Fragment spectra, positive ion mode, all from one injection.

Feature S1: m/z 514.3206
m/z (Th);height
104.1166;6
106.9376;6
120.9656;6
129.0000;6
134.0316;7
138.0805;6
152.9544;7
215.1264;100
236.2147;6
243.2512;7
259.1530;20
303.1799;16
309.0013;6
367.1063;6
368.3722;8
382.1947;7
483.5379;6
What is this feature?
Ion C23H48NO11+, likely [M+NH4]+ of C23H44O11; structure open. This scan alone may not settle the call. Observed at 352 s.
Candidates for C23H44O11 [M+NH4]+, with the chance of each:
  O=C(O)CCCCCCCC(=O)OCCOCCOCCOCCOCCOCCOCCO (in silico), p=0.12
  O=C(CCCCCCCC(=O)OCCOCCOCCOCCO)OCCOCCOCCO (in silico), p=0.05
  none of these, p=0.83

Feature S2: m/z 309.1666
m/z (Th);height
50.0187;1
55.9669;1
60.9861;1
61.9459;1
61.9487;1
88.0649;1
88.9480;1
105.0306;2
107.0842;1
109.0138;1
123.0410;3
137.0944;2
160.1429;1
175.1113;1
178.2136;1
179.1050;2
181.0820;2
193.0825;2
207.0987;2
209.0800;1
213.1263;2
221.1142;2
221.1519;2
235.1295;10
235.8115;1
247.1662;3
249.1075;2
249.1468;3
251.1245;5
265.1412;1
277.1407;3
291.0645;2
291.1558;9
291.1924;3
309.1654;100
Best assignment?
Precursor loses H2O to 291.1558, CH4O to 277.1407. Tentative composition C15H26NaO5+. Observed at 359 s.

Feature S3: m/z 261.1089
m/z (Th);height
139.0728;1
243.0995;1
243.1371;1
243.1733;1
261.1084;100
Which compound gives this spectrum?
Ion C13H18NaO4+, likely [M+Na]+ of C13H18O4; structure open. Observed at 398 s.

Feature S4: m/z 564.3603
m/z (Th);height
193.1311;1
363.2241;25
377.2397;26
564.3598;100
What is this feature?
Fragment formulas: 377.2397 C19H34N2NaO4+, 363.2241 C18H32N2NaO4+. Ion C28H51N3NaO7+, likely [M+Na]+ of C28H51N3O7; structure open. Observed at 402 s.

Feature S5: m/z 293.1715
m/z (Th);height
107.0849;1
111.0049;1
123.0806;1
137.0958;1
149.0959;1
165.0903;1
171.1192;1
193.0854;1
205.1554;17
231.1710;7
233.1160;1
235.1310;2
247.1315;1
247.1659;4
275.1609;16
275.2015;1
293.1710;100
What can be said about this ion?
Precursor loses H2O to 275.1609, CH2O2 to 247.1659. Ion C15H26NaO4+, likely [M+Na]+ of C15H26O4; structure open. Observed at 410 s.

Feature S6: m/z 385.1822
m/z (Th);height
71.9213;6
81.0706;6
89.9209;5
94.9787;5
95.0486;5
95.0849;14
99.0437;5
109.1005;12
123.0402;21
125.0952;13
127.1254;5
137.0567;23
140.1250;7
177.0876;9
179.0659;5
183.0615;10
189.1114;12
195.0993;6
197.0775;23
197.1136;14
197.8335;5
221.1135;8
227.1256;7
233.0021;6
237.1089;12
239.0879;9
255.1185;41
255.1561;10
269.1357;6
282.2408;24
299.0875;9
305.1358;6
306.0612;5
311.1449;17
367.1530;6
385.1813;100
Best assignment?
Ion C17H30NaO8+, likely [M+Na]+ of C17H30O8; structure open. This scan alone may not settle the call. Observed at 415 s.

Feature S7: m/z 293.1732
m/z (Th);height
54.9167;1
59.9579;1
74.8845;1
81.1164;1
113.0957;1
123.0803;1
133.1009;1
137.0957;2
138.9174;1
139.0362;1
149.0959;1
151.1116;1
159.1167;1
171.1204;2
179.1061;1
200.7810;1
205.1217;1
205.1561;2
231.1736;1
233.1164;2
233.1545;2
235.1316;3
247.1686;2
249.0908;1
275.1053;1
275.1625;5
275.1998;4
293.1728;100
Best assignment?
Precursor loses H2O to 275.1625, CH2O2 to 247.1686. Main product ions: 275.1625 C17H23O3+, 235.1316 C14H19O3+, 233.1164 C14H17O3+. Tentative composition C17H25O4+. Observed at 417 s.

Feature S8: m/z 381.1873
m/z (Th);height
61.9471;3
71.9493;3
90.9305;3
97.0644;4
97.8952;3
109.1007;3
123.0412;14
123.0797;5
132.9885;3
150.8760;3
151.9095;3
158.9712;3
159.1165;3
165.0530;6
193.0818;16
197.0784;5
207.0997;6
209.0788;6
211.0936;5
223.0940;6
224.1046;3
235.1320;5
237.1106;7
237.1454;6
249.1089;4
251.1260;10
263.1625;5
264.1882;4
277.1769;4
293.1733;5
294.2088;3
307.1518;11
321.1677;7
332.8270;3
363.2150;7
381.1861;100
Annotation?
Tentative composition C18H30NaO7+. This scan alone may not settle the call. Observed at 417 s.

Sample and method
Source given for the study: environmental samples
Acquired on: LTQ Orbitrap Elite
Study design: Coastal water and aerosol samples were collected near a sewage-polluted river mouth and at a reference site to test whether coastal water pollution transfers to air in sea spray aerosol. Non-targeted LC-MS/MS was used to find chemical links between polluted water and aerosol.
Material: sea spray aerosol on filter
Data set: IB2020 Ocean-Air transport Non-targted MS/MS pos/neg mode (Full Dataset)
